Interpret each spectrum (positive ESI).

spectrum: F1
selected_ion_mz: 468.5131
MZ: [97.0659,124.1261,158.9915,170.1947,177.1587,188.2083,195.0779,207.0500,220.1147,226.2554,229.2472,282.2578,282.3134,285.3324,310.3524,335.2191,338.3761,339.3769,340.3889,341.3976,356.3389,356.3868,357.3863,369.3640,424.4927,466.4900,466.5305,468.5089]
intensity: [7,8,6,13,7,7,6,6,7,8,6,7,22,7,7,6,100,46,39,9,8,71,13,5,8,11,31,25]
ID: Ion formula probably C31H66NO+. tR 10.4 min.

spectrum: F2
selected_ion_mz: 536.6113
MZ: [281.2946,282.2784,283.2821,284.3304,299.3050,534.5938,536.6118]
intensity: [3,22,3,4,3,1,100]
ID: Ion formula probably C37H78N+. tR 10.4 min.

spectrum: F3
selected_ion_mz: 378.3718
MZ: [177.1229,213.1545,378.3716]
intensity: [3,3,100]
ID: Ion formula probably C25H48NO+. This scan alone may not settle the call. tR 10.4 min.

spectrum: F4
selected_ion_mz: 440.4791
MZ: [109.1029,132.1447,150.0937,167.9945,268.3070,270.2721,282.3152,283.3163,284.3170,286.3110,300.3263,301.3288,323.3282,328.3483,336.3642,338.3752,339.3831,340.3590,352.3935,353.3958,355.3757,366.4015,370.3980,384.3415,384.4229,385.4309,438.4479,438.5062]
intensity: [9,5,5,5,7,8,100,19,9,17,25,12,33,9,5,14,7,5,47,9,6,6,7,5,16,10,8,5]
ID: The ion is C29H62NO+. This scan alone may not settle the call. tR 10.5 min.
Annotated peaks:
  384.4229 C25H54NO+ (C4H8 lost)
  352.3935 C24H50N+ (C5H12O lost)
  340.3590 C22H46NO+
  300.3263 C19H42NO+
  286.3110 C18H40NO+
  282.3152 C19H40N+

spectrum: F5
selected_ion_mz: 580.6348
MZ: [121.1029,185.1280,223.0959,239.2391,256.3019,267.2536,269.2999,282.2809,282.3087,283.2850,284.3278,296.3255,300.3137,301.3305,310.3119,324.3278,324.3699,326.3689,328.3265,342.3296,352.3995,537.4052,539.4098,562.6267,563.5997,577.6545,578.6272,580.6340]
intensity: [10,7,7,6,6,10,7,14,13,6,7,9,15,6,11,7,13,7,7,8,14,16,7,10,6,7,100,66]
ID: Ranked ion formulas (unconfirmed): C39H82NO+ 0.19. Mass differences fit H2O to 562.6267. tR 10.6 min.

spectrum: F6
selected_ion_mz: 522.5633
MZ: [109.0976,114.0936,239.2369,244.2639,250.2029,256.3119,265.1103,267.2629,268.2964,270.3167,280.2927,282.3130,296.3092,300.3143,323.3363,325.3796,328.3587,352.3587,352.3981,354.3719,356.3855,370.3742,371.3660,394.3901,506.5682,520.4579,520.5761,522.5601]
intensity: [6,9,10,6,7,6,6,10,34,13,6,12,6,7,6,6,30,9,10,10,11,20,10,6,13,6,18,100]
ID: Ion formula probably C35H72NO+. This scan alone may not settle the call. tR 10.6 min.

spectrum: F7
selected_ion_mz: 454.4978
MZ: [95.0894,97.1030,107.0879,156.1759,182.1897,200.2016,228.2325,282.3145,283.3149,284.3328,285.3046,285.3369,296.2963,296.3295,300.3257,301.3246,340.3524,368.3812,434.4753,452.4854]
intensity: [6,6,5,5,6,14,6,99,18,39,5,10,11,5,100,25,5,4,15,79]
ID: Ion formula probably C30H64NO+. This scan alone may not settle the call. tR 10.6 min.

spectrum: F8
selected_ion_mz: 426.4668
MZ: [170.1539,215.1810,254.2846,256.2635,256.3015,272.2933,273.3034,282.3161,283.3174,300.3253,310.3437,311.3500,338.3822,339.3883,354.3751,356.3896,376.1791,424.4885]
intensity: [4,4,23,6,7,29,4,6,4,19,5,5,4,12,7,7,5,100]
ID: Ion formula probably C28H60NO+. This scan alone may not settle the call. tR 10.8 min.

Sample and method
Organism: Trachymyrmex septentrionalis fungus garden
Mass spectrometer: maXis
Run details: material: fungus garden; method: C18 reversed phase, ESI positive, maXis Q-TOF; extract: dichloromethane:methanol 2:1
Project: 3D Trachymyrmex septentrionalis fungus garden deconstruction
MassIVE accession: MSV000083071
